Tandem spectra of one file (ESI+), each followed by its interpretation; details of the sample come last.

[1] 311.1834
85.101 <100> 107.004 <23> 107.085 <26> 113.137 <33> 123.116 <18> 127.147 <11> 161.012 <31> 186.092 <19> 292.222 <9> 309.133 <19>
Low-mass fragments fit 127.147 C9H19+, 85.101 C6H13+. No formula scored well. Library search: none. RT 5.8 min.

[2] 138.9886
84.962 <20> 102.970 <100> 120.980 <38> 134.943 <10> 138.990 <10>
Likely inorganic or metal-containing ion. This scan alone may not settle the call. Estimated probability 0.78. RT 5.9 min.

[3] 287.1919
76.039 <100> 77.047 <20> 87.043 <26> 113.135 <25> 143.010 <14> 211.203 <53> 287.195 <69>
Low-mass fragments fit 87.043 C4H7O2+, 76.039 C2H6NO2+. No formula scored well. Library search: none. RT 6.1 min.

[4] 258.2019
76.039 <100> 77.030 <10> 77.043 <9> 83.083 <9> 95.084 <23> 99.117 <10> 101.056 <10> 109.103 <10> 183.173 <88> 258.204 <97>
Low-mass fragments fit 109.103 C8H13+, 99.117 C7H15+. No formula scored well. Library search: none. RT 5.4 min.

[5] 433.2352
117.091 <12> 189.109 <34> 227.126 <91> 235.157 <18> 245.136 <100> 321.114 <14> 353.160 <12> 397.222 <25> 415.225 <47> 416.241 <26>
Neutral losses: H2O to 415.225. No formula scored well. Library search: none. RT 4.3 min.

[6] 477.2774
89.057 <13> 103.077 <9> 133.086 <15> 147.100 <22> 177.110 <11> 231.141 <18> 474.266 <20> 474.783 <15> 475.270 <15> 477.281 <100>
Low-mass fragments fit 103.077 C5H11O2+. No formula scored well. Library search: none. RT 4.6 min.

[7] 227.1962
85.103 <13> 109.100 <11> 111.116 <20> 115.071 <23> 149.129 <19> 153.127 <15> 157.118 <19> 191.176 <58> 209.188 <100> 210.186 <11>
Neutral losses: 2 H2O to 191.176. No formula scored well. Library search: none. RT 6.5 min.

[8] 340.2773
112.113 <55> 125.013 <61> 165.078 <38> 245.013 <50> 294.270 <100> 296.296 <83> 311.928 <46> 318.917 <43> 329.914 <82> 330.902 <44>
Neutral losses: CH2O2 to 294.270. Low-mass fragments fit 112.113 C7H14N+. No formula scored well. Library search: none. RT 5.9 min.

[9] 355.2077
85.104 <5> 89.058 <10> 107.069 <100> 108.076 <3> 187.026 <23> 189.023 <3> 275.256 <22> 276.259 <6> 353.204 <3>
Low-mass fragments fit 107.069 C4H11O3+, 89.058 C4H9O2+. No formula scored well. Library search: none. RT 6.0 min.

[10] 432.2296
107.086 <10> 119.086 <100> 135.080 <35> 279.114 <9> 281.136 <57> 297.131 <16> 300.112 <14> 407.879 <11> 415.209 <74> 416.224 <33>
Low-mass fragments fit 107.086 C8H11+. Tentative formulas, best first: C24H35NO4P+ (score 0.12, explains 69%). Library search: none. RT 5.2 min.

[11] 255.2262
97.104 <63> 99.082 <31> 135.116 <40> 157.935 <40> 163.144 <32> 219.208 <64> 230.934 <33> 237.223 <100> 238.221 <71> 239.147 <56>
No formula scored well. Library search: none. RT 6.0 min.

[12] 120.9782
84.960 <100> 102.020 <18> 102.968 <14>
Likely inorganic or metal-containing ion. This scan alone may not settle the call. Estimated probability 0.77. RT 5.9 min.

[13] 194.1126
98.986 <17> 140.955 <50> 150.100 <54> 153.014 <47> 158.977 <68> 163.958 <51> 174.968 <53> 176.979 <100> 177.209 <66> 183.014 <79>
Likely inorganic or metal-containing ion. This scan alone may not settle the call. Estimated probability 0.78. RT 5.7 min.

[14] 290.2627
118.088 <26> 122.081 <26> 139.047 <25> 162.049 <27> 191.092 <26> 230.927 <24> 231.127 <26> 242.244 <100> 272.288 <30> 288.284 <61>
No formula scored well. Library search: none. RT 4.7 min.

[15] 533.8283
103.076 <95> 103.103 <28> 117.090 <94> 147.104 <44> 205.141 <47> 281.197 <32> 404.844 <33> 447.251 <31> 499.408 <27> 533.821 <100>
No formula scored well. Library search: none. RT 4.5 min.

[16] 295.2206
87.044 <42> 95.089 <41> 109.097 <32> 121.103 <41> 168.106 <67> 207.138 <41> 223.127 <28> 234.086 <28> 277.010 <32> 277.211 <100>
Neutral losses: H2O to 277.211. Low-mass fragments fit 87.044 C4H7O2+. No formula scored well. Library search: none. RT 6.1 min.

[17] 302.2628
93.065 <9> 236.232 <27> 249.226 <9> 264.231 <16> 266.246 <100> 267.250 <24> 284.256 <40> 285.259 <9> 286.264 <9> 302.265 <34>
No formula scored well. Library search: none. RT 4.6 min.

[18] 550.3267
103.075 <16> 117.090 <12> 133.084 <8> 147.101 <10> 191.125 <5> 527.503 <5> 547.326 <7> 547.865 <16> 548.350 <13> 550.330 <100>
No formula scored well. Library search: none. RT 4.9 min.

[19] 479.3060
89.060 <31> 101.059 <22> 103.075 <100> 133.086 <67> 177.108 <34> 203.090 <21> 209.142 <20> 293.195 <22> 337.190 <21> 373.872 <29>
Low-mass fragments fit 89.060 C4H9O2+. Often a marker: 89.060 (polyethylene glycol unit); isomers are possible. No formula scored well. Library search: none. RT 4.5 min.

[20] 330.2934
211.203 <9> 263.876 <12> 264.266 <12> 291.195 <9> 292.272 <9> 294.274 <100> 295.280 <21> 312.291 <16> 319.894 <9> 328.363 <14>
Neutral losses: 2 H2O to 294.274. No formula scored well. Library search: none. RT 5.1 min.

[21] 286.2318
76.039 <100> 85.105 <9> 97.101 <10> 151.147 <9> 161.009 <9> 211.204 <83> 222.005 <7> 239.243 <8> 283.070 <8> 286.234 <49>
Low-mass fragments fit 97.101 C7H13+, 76.039 C2H6NO2+. No formula scored well. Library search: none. RT 6.1 min.

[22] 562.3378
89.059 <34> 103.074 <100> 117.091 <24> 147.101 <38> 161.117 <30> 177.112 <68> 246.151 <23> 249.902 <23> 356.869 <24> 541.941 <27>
Low-mass fragments fit 89.059 C4H9O2+. Often a marker: 89.059 (polyethylene glycol unit); isomers are possible. No formula scored well. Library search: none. RT 4.4 min.

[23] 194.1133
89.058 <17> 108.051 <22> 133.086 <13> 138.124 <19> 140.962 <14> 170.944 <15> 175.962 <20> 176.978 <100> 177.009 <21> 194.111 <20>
Likely inorganic or metal-containing ion. This scan alone may not settle the call. Estimated probability 0.78. RT 4.8 min.

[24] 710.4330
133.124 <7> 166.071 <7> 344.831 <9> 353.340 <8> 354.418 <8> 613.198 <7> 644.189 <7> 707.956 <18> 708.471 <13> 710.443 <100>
Low-mass fragments fit 133.124 C7H17O2+. No formula scored well. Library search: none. RT 5.6 min.

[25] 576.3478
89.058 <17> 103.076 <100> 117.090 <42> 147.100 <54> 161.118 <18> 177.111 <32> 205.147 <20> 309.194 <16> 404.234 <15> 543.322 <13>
Low-mass fragments fit 89.058 C4H9O2+. Often a marker: 89.058 (polyethylene glycol unit); isomers are possible. No formula scored well. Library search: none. RT 4.7 min.

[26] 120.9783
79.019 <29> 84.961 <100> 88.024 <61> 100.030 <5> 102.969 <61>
Likely inorganic or metal-containing ion. This scan alone may not settle the call. Estimated probability 0.75. RT 4.7 min.

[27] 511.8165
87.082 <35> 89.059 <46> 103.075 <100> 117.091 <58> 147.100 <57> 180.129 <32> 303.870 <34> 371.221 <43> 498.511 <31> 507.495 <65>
Low-mass fragments fit 89.059 C4H9O2+, 87.082 C5H11O+. Often a marker: 89.059 (polyethylene glycol unit); isomers are possible. No formula scored well. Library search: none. RT 4.5 min.

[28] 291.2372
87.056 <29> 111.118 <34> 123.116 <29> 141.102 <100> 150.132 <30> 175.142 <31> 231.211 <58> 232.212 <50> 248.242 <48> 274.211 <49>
Neutral losses: NH3 to 274.211. Low-mass fragments fit 87.056 C3H7N2O+. No formula scored well. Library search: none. RT 5.7 min.

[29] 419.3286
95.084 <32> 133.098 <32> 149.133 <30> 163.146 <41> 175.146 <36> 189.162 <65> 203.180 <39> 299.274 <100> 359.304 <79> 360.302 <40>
Neutral losses: C2H4O2 to 359.304. Low-mass fragments fit 149.133 C11H17+. Tentative formulas, best first: C25H43N2O3+ (score 0.27, explains 74%). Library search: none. RT 6.4 min.

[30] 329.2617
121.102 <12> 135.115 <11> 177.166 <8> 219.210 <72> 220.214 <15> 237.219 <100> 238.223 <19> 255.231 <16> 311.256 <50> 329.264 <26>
Low-mass fragments fit 121.102 C9H13+. No formula scored well. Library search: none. RT 6.8 min.

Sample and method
Sample origin: Homo sapiens
MS platform: maXis
Study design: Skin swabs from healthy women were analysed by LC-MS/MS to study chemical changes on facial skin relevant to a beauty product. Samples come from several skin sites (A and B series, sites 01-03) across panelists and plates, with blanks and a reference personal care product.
Extract: ethanol-water 1:1
Clinical group: healthy
Method: C18 reverse phase, ESI positive, maXis
Material: facial skin swab
Data set: Shiseido skin samples
